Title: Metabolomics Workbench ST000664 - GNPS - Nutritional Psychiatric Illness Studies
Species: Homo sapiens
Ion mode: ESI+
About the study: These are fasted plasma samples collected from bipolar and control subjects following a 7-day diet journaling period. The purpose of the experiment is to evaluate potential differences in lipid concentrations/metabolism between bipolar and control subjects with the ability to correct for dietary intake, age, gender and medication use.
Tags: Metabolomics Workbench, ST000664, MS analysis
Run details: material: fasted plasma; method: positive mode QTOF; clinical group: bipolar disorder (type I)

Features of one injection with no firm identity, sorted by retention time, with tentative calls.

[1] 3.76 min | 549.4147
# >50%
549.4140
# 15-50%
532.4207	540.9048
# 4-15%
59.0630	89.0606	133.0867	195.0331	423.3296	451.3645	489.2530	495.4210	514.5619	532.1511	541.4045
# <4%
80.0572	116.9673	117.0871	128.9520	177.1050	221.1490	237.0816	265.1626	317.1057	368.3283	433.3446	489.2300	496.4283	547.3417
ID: By mass alone: 133.0867 C6H13O3+, 89.0606 C4H9O2+. Formula: undetermined. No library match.

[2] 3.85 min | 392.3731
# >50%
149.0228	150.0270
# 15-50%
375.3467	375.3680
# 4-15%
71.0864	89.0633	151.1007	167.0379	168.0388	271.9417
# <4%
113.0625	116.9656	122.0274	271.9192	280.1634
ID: Neutral losses: NH3 to 375.3467. Tentative composition C22H50NO4+. This spectrum alone may not be enough to confirm it.

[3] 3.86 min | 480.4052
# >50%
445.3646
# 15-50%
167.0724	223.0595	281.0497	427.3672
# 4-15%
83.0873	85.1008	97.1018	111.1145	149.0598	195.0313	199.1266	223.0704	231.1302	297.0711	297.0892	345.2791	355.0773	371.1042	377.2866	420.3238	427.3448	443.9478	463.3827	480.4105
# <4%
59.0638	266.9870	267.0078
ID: Tentative composition C29H54NO4+. A better scan would help confirm this.

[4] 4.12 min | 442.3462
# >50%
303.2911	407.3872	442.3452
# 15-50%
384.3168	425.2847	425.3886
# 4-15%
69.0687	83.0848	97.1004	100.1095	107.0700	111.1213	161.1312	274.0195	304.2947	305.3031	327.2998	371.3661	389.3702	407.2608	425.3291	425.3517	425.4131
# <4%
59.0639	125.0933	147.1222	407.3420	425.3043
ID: By mass alone: 107.0700 C4H11O3+, 83.0848 C6H11+. Formula: undetermined. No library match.

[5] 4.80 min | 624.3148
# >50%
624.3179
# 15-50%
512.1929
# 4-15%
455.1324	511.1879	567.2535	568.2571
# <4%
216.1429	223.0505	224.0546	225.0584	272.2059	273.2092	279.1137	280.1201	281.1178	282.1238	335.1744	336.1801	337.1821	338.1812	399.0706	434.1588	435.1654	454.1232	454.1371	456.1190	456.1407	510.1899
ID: Neutral losses: C4H8 to 568.2571. Ranked ion formulas (unconfirmed): C35H46NO9+ 0.11. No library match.

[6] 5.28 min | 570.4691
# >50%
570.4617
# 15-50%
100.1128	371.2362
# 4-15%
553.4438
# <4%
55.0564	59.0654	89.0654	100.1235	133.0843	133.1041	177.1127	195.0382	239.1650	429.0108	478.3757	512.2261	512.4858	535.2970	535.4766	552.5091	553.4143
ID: Neutral losses: NH3 to 553.4438. By mass alone: 100.1128 C6H14N+. Formula: undetermined. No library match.

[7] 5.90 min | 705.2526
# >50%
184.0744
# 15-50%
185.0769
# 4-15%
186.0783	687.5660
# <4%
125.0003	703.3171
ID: Ranked ion formulas (unconfirmed): C24H46N2NaO20+ 0.11. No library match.

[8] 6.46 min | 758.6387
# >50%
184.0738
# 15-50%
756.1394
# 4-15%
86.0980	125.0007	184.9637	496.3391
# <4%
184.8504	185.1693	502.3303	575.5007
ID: Ranked ion formulas (unconfirmed): C44H89NO6P+ 0.58. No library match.

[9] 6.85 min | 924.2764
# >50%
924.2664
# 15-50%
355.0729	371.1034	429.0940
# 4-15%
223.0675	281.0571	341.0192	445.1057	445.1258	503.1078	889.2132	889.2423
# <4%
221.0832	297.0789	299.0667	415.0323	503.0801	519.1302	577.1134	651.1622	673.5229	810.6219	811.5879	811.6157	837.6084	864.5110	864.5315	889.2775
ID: Reads as siloxane background ion. (p = 0.95)

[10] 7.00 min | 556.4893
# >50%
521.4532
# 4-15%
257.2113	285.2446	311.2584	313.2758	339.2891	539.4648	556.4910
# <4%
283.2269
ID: Neutral losses: H2O + NH3 to 521.4532. Ion formula C33H66NO5+; adduct and structure open.

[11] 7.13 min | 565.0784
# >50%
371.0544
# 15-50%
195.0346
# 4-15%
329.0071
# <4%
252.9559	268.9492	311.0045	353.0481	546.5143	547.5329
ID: Ranked ion formulas (unconfirmed): C16H27N2O16P2+ 0.12. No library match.

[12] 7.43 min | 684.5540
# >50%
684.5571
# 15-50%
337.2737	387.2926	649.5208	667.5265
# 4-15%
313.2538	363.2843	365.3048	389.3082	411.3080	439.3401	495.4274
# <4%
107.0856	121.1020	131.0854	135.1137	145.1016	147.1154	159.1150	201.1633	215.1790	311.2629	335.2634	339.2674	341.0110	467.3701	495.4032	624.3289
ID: Neutral losses: H2O + NH3 to 649.5208. C43H74NO5+; most likely C43H70O5 as [M+NH4]+. No structure assigned. A better scan would help confirm this. (p = 0.89)

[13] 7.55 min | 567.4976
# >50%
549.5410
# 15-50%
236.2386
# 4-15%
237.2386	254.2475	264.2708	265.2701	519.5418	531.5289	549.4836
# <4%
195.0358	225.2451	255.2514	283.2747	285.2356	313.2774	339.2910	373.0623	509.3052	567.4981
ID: Ion formula C35H67O5+; adduct and structure open. Some main peaks are unassigned, so the spectrum may be mixed.

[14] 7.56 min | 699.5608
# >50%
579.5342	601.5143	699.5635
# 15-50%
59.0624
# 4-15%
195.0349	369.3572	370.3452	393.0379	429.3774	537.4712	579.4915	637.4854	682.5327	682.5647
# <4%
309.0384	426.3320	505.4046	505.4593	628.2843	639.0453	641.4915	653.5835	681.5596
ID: Reads as inorganic or metal-containing ion. A better scan would help confirm this. (p = 0.72)

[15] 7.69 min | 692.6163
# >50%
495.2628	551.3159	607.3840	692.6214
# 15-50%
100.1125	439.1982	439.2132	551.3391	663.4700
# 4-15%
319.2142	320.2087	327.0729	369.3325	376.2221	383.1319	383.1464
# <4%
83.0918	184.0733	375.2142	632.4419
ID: Ion formula C43H82NO5+; adduct and structure open. A better scan would help confirm this. Some main peaks are unassigned, so the spectrum may be mixed.
